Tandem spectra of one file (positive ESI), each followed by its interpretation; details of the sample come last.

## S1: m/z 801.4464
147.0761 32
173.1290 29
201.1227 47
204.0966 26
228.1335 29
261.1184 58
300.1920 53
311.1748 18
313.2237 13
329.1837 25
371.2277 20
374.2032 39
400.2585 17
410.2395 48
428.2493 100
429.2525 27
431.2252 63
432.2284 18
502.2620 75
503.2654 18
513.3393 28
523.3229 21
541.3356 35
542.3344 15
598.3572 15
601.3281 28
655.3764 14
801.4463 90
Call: Low-mass fragments fit 147.0761 C5H11N2O3+. Formula: undetermined. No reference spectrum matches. tR 3.6 min.

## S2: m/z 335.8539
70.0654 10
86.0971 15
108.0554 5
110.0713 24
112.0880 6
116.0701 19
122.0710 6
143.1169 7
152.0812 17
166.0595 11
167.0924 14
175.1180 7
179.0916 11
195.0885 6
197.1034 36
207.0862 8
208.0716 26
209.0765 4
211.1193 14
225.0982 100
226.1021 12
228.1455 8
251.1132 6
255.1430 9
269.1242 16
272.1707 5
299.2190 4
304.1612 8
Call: Low-mass fragments fit 122.0710 C6H8N3+, 116.0701 C5H10NO2+, 110.0713 C5H8N3+, 86.0971 C5H12N+, 70.0654 C4H8N+. Commonly read as 110.0713 (histidine immonium), though other structures fit. Formula: undetermined. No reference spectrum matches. tR 3.4 min.

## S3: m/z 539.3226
84.0446 12 (C4H6NO+)
86.0973 12 (C5H12N+)
101.0707 11 (C4H9N2O+)
110.0714 28 (C5H8N3+)
112.1113 14 (C7H14N+)
129.1003 10
129.1387 32 (C7H17N2+)
147.0422 32 (C7H5N3O+•)
151.0743 13
155.1168 14 (C8H15N2O+)
156.0771 13 (C6H10N3O2+)
191.0688 42 (C9H9N3O2+•)
197.1027 17 (C8H13N4O2+)
200.1421 15
204.1012 14 (C12H14NO2+)
225.0959 45
247.1441 12 (C14H19N2O2+)
248.1280 22 (C14H18NO3+)
275.1778 19
319.2020 32 (C18H27N2O3+)
320.2071 9
338.1818 21 (C17H26N2O5+•)
360.2307 10
375.2406 32
393.2858 28 (C21H37N4O3+ (C9H6O2 lost))
394.2883 11
465.2334 9
539.3233 100 (precursor)
Call: Ion C30H43N4O5+, likely [M+H]+ of C30H42N4O5; structure open. This scan alone may not settle the call. Estimated probability 0.92. tR 3.5 min.
Ranked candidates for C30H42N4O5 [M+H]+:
  COc1ccc(C=CC(=O)N2CCCCNCCCNC(c3ccc(O)cc3)CC(=O)NCCC2)cc1OC (in silico) (0.12)
  not listed (0.88)

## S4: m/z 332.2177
86.0971 34 (C5H12N+)
128.1068 16 (C7H14NO+)
149.0585 4
173.1280 100 (C8H17N2O2+ (C7H13NO3 lost))
174.1291 7
225.0974 4
Call: [M+H]+ of C15H29N3O5; a weak lead is Ser-Ile-Leu, CCC(C)C(NC(=O)C(N)CO)C(=O)NC(CC(C)C)C(=O)O or something close to it. Class: Carboxylic acids and derivatives. Estimated probability 0.51. tR 3.4 min.
Ranked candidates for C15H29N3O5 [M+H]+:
  Ser-Ile-Ile, CCC(C)C(NC(=O)C(NC(=O)C(N)CO)C(C)CC)C(=O)O (0.16)
  Ser-Ile-Leu, CCC(C)C(NC(=O)C(N)CO)C(=O)NC(CC(C)C)C(=O)O (0.10)
  Ser-Leu-Leu, CC(C)CC(NC(=O)C(CC(C)C)NC(=O)C(N)CO)C(=O)O (0.04)
  Ser-Leu-Ile, CCC(C)C(NC(=O)C(CC(C)C)NC(=O)C(N)CO)C(=O)O (0.04)
  not listed (0.66)

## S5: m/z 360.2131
86.0962 33 (C5H12N+)
98.0239 4 (C4H4NO2+)
104.0531 6
113.1057 5
120.0792 4
132.1026 4 (C6H14NO2+)
141.1021 23 (C7H13N2O+)
142.0857 5 (C7H12NO2+)
155.1176 18 (C8H15N2O+)
156.1014 37 (C8H14NO2+)
157.1057 5
183.1133 10 (C9H15N2O2+ (C7H15NO4 lost))
184.0951 5
201.1234 100 (C9H17N2O3+ (C7H13NO3 lost))
202.1282 9
203.1211 8
263.1385 4 (C14H19N2O3+ (C2H11NO3 lost))
Call: [M+H]+ of C16H29N3O6; a weak lead is Asp-Leu-Ile, CCC(C)C(NC(=O)C(CC(C)C)NC(=O)C(N)CC(=O)O)C(=O)O or something close to it. Class: Polypeptides. Estimated probability 0.51. tR 3.5 min.
Ranked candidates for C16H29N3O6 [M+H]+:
  Asp-Ile-Ile, CCC(C)C(NC(=O)C(NC(=O)C(N)CC(=O)O)C(C)CC)C(=O)O (0.11)
  Asp-Leu-Ile, CCC(C)C(NC(=O)C(CC(C)C)NC(=O)C(N)CC(=O)O)C(=O)O (0.08)
  Asp-Leu-Leu, CC(C)CC(NC(=O)C(CC(C)C)NC(=O)C(N)CC(=O)O)C(=O)O (0.07)
  Asp-Ile-Leu, CCC(C)C(NC(=O)C(N)CC(=O)O)C(=O)NC(CC(C)C)C(=O)O (0.07)
  not listed (0.67)

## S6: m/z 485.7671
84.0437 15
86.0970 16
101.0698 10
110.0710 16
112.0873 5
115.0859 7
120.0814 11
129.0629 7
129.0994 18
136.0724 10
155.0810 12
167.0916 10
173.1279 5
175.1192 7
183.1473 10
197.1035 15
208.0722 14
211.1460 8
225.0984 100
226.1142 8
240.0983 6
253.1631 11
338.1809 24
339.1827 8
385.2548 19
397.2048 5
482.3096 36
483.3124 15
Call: Low-mass fragments fit 120.0814 C8H10N+, 115.0859 C5H11N2O+, 110.0710 C5H8N3+, 86.0970 C5H12N+, 84.0437 C4H6NO+. Commonly read as 110.0710 (histidine immonium), 86.0970 (leucine or isoleucine immonium), 84.0437 (glutamate or glutamine fragment), though other structures fit. Formula: undetermined. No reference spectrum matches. tR 3.6 min.

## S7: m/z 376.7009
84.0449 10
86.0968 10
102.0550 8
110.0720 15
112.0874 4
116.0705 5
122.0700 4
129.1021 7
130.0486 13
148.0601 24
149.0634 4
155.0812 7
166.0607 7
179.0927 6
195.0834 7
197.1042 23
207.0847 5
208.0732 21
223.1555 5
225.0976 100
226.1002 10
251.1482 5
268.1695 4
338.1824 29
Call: Low-mass fragments fit 129.1021 C6H13N2O+, 116.0705 C5H10NO2+, 102.0550 C4H8NO2+, 86.0968 C5H12N+, 84.0449 C4H6NO+. Formula: undetermined. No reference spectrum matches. tR 3.5 min.

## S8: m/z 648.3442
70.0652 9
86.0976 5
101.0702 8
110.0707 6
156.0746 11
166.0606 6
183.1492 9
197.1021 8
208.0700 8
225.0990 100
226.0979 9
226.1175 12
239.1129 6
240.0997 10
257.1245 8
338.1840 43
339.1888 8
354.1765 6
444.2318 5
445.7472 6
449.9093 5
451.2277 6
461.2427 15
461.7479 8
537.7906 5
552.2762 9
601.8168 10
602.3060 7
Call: Low-mass fragments fit 110.0707 C5H8N3+, 101.0702 C4H9N2O+, 70.0652 C4H8N+. Formula: undetermined. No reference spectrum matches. tR 3.6 min.

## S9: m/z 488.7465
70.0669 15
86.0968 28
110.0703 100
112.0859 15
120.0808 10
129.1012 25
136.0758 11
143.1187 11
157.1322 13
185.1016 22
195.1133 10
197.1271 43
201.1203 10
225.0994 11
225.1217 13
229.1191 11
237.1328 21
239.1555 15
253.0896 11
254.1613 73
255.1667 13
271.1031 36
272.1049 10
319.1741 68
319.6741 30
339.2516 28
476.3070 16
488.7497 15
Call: Low-mass fragments fit 136.0758 C8H10NO+, 120.0808 C8H10N+, 86.0968 C5H12N+. Commonly read as 86.0968 (leucine or isoleucine immonium), though other structures fit. Formula: undetermined. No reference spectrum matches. tR 3.5 min.

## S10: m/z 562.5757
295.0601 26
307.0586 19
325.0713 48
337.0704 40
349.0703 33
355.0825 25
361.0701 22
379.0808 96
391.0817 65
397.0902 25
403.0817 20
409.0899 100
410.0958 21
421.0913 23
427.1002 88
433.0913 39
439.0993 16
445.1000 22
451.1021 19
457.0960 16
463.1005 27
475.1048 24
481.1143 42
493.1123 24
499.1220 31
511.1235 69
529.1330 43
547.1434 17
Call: Formula: undetermined. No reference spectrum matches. tR 3.5 min.

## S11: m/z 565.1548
295.0601 27 (C17H11O5+)
307.0599 17 (C18H11O5+)
325.0706 48 (C18H13O6+)
337.0708 35 (C19H13O6+)
349.0705 37
355.0807 18 (C19H15O7+)
361.0685 15
379.0818 73
380.0832 15
391.0824 80
392.0841 20
403.0824 17 (C23H15O7+ (C3H14O7 lost))
409.0911 100
410.0956 21
421.0921 16 (C23H17O8+ (C3H12O6 lost))
427.1005 62 (C22H19O9+ (C4H10O5 lost))
428.1049 20
433.0904 26 (C24H17O8+ (C2H12O6 lost))
445.0919 16 (C25H17O8+ (CH12O6 lost))
457.1091 18
463.1028 19 (C25H19O9+ (CH10O5 lost))
475.1066 20 (C19H23O14+ (C7H6 lost))
481.1141 31 (C25H21O10+ (CH8O4 lost))
493.1123 22 (C26H21O10+ (H8O4 lost))
499.1242 25 (C25H23O11+ (CH6O3 lost))
511.1232 58 (C26H23O11+ (3 H2O lost))
512.1278 16
529.1332 23 (C26H25O12+ (2 H2O lost))
Call: The ion is C26H29O14+. Class: Flavonoids. Estimated probability 1.00. tR 3.6 min.

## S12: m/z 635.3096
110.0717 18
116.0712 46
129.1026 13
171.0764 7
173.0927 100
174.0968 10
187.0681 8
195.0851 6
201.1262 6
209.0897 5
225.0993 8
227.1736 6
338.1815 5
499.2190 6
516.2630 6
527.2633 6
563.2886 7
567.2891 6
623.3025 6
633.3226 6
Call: Low-mass fragments fit 171.0764 C7H11N2O3+, 129.1026 C6H13N2O+, 116.0712 C5H10NO2+. Formula: undetermined. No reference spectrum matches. tR 3.4 min.

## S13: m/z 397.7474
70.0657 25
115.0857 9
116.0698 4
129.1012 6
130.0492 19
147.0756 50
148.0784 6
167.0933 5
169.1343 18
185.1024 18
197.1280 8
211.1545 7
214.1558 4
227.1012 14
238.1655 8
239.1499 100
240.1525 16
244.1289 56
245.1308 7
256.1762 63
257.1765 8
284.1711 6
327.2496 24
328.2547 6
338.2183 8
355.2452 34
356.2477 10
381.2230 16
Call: Low-mass fragments fit 147.0756 C5H11N2O3+, 130.0492 C5H8NO3+, 70.0657 C4H8N+. Commonly read as 70.0657 (proline immonium), though other structures fit. Formula: undetermined. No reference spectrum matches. tR 3.4 min.

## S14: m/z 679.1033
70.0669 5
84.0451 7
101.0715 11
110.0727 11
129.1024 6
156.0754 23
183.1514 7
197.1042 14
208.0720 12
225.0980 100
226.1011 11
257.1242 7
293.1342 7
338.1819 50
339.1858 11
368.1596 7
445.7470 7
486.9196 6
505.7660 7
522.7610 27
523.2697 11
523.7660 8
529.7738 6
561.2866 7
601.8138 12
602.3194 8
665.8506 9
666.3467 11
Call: Low-mass fragments fit 129.1024 C6H13N2O+, 101.0715 C4H9N2O+, 84.0451 C4H6NO+. Formula: undetermined. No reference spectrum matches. tR 3.5 min.

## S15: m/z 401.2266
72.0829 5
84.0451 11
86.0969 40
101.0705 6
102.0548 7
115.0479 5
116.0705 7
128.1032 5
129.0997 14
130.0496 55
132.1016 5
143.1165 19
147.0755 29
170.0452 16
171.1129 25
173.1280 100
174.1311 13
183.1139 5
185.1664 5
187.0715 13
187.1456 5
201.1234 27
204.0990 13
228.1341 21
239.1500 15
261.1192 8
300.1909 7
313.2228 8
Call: Low-mass fragments fit 171.1129 C8H15N2O2+, 130.0496 C5H8NO3+, 116.0705 C5H10NO2+, 102.0548 C4H8NO2+, 101.0705 C4H9N2O+, 86.0969 C5H12N+. Commonly read as 86.0969 (leucine or isoleucine immonium), though other structures fit. Formula: undetermined. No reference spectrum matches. tR 3.6 min.

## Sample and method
Source given for the study: food metagenome
Mass spectrometer: maXis
Preparation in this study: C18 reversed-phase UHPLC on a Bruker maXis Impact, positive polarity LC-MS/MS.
Run details: material: seitan; setting: food; method: maXis Impact C18 RP-UHPLC positive mode
Dataset: GFOP CMI workshop test data
Tags: CMI workshop
